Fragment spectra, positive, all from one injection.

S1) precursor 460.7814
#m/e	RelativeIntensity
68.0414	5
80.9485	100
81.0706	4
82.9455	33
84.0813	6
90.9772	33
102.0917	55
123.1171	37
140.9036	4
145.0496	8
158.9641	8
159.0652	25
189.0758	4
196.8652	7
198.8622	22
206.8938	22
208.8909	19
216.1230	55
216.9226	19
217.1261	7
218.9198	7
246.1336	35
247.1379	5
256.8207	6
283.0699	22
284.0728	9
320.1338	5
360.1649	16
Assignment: By mass alone: 102.0917 C5H12NO+, 84.0813 C5H10N+. Eluted at 72 s.

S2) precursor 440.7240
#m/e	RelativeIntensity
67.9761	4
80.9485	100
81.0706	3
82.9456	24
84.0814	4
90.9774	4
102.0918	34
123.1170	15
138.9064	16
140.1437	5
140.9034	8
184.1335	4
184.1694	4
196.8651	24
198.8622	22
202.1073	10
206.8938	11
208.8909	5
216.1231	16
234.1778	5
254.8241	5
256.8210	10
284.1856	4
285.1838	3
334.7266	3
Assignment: By mass alone: 140.1437 C9H18N+, 102.0918 C5H12NO+. Eluted at 72 s.

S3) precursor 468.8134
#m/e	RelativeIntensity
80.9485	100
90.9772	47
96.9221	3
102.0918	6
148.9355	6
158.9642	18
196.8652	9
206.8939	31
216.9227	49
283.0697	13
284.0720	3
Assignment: Reads as inorganic or metal-containing ion. Eluted at 72 s.

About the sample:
Organism: Mus musculus
Instrument: Q Exactive Plus
Study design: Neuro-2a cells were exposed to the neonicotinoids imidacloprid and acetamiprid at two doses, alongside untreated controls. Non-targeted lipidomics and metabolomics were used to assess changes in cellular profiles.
Treatment: untreated control
Strain: Neuro-2a
Dose: 0
Material: cells
Project: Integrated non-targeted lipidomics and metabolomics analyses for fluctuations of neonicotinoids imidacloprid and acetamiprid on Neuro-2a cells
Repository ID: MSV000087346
